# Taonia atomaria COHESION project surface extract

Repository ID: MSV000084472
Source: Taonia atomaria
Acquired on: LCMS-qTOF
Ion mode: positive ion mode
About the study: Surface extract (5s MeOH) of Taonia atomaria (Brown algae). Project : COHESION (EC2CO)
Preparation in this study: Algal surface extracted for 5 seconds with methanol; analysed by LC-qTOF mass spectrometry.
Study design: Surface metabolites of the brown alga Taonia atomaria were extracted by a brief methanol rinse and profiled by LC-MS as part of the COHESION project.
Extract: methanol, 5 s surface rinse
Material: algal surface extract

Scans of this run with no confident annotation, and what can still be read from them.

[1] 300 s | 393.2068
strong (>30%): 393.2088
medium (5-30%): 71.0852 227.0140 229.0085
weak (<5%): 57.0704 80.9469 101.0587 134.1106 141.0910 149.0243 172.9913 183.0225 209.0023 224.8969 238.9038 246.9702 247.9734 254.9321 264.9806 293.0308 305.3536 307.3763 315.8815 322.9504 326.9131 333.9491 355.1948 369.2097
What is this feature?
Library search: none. No formula scored well. Small ions: 71.0852 C5H11+, 57.0704 C4H9+.

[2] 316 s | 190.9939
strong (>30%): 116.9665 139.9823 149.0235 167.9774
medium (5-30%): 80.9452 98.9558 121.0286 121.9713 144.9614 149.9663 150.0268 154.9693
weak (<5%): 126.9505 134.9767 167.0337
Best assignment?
Reads as inorganic or metal-containing ion.

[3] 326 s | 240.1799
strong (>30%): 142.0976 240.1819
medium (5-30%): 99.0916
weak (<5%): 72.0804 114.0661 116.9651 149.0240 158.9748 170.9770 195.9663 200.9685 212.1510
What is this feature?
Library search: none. Formula candidates: C11H22N5O+ 0.12. Small ions: 99.0916 C5H11N2+.

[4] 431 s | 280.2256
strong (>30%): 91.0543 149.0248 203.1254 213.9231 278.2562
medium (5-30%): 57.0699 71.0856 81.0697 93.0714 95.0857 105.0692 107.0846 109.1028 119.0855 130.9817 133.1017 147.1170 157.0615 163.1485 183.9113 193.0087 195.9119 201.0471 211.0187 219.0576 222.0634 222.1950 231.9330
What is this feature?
Tentative composition C17H30NO2+. Some main peaks are unassigned, so the spectrum may be mixed.

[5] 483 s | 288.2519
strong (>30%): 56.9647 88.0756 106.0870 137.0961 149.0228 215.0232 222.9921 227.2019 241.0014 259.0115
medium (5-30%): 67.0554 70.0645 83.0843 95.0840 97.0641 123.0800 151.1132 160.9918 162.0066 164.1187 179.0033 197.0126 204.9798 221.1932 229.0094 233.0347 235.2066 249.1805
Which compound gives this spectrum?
Tentatively Lauryl diethanolamide, CCCCCCCCCCCC(=O)N(CCO)CCO or a related isomer (C16H33NO3, [M+H]+).

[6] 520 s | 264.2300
strong (>30%): 57.0702 [C4H9+] 60.0449 [C2H6NO+] 81.0708 [C6H9+] 87.0445 91.0538 [C7H7+] 95.0858 [C7H11+] 107.0859 [C8H11+] 115.0391 147.1167 [C11H15+] 149.1316 [C11H17+] 203.1800 [C15H23+ (loss of C2H7NO)] 216.9801
medium (5-30%): 105.0699 [C8H9+] 109.1007 [C8H13+] 117.0694 [C9H9+] 121.1013 [C9H13+] 123.1169 [C9H15+] 133.0499 135.1172 [C10H15+] 137.0977 161.1324 [C12H17+] 179.8765 197.8860 198.9697 204.1816 205.1935 215.8975 225.0424
Annotation?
Tentative composition C17H30NO+.

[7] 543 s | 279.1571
strong (>30%): 149.0231 [C8H5O3+]
medium (5-30%): 57.0702 [C4H9+] 150.0263 167.0335 [C8H7O4+] 239.2009 277.2515
What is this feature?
Tentatively Dibutyl phthalate, CCCCOC(=O)c1ccccc1C(=O)OCCCC or a related isomer (C16H22O4, [M+H]+). Likely class: Benzene and substituted derivatives.
Ranked candidates for C16H22O4 [M+H]+: 0.64 Dibutyl phthalate, CCCCOC(=O)c1ccccc1C(=O)OCCCC; 0.08 Diisobutyl phthalate, CC(C)COC(=O)c1ccccc1C(=O)OCC(C)C; 0.28 something else

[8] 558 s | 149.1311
strong (>30%): 65.0387 [C5H5+ (loss of C6H12)] 93.0699 [C7H9+ (loss of C4H8)] 121.0284
medium (5-30%): 55.0183 69.0702 [C5H9+ (loss of C6H8)] 79.0539 [C6H7+ (loss of C5H10)] 81.0696 [C6H9+ (loss of C5H8)] 87.0042 91.0539 [C7H7+ (loss of C4H10)] 93.0333 96.0096 97.0099 105.0694 [C8H9+ (loss of C3H8)] 107.0856 [C8H11+ (loss of C3H6)] 111.0435 113.9641 122.0320 149.1322 [C11H17+ (precursor)]
weak (<5%): 88.0050
What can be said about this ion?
Ion formula C11H17+; adduct and structure open.

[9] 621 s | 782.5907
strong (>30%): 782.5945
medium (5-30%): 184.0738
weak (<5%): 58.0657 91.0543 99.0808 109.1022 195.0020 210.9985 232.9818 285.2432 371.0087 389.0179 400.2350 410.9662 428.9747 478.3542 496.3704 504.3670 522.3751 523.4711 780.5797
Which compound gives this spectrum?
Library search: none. No formula scored well. Small ions: 99.0808 C6H11O+, 91.0543 C7H7+, 58.0657 C3H8N+.

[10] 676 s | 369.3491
strong (>30%): 57.0701 [C4H9+] 67.0540 [C5H7+] 71.0855 [C5H11+] 81.0697 [C6H9+] 83.0855 [C6H11+] 95.0857 [C7H11+] 109.1014 [C8H13+] 123.1164 [C9H15+] 129.0549 133.1010 [C10H13+] 135.1169 [C10H15+] 147.1169 [C11H15+] 149.1322 [C11H17+] 161.1325 [C12H17+] 175.1485 [C13H19+] 215.1780 309.2802 331.2606
medium (5-30%): 85.1008 [C6H13+] 91.0535 [C7H7+] 97.1010 [C7H13+] 101.0597 105.0694 [C8H9+] 107.0858 [C8H11+] 111.1162 [C8H15+] 219.2109 [C16H27+] 243.2111 [C18H27+] 351.3271
Best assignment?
Ion formula C27H45+; adduct and structure open.
Ranked candidates: 0.18 Cholesterol, CC(C)CCCC(C)C1CCC2C3CC=C4CC(O)CCC4(C)C3CCC12C as [M+H-H2O]+; 0.08 5-beta-cholestan-3-beta,6-beta-diol, CC(C)CCCC(C)C1CCC2C3CC(O)C4CC(O)CCC4(C)C3CCC12C as [M+H-2H2O]+; 0.06 5beta-cholestane-3alpha,7alpha-diol, CC(C)CCCC(C)C1CCC2C3C(O)CC4CC(O)CCC4(C)C3CCC12C as [M+H-2H2O]+; 0.03 CC(C)CCCC(C)C1CCC2C3CC(O)C4=CCCCC4(C)C3CCC12C as [M+H-H2O]+; 0.03 CC(CCC(C)(C)C)C1CCC2C3CC(O)C4CC(O)CCC4(C)C3CCC12C as [M+H-2H2O]+; 0.62 something else

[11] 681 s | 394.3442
strong (>30%): 394.3468 [C28H44N+ (precursor)]
medium (5-30%): 57.0702 [C4H9+] 81.0697 [C6H9+] 95.0855 [C7H11+] 135.1165 [C10H15+] 147.1167 [C11H15+] 161.1326 [C12H17+] 322.2525 [C23H32N+ (loss of C5H12)]
weak (<5%): 69.0696 [C5H9+] 71.0855 [C5H11+] 89.0590 93.0691 [C7H9+] 97.1012 [C7H13+] 107.0856 [C8H11+] 109.1005 [C8H13+] 121.1006 [C9H13+] 123.1170 [C9H15+] 133.1008 [C10H13+] 145.1012 [C11H13+] 149.1323 [C11H17+] 159.1168 [C12H15+] 163.1477 [C12H19+] 175.1486 [C13H19+] 187.1475 [C14H19+] 203.1801 [C15H23+] 215.1790 [C16H23+] 297.2567 [C22H33+ (loss of C6H11N)] 351.3266
What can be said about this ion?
Tentative composition C28H44N+.

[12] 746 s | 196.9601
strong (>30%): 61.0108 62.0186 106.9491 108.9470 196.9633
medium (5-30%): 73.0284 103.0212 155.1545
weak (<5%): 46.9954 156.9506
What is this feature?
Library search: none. No formula scored well.

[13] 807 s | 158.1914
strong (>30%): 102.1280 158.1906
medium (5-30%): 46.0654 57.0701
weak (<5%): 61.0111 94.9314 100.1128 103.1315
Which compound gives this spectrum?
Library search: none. No formula scored well. Small ions: 102.1280 C6H16N+, 100.1128 C6H14N+, 57.0701 C4H9+, 46.0654 C2H8N+.

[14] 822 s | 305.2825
strong (>30%): 137.0964 [C9H13O+] 305.2847 [C21H37O+ (precursor)]
medium (5-30%): 57.0702 [C4H9+] 91.0544 [C7H7+]
weak (<5%): 71.0856 [C5H11+] 95.0849 [C7H11+] 123.0806 [C8H11O+] 136.0885 151.1118 [C10H15O+] 163.1124 [C11H15O+] 178.1356 179.1441 [C12H19O+] 212.2387 219.1749 [C15H23O+ (loss of C6H14)] 249.2220 [C17H29O+ (loss of C4H8)] 303.1431 303.2333
Which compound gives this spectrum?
Tentative composition C21H37O+.

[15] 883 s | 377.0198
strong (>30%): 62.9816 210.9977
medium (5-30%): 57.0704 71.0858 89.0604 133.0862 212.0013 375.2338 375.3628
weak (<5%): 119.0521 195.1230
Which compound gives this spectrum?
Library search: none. No formula scored well. Small ions: 133.0862 C6H13O3+, 89.0604 C4H9O2+, 71.0858 C5H11+, 57.0704 C4H9+. Commonly read as 89.0604 (polyethylene glycol unit), though other structures fit.

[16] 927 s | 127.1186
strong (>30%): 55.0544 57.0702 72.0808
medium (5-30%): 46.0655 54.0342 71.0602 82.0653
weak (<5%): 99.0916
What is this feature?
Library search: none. No formula scored well.
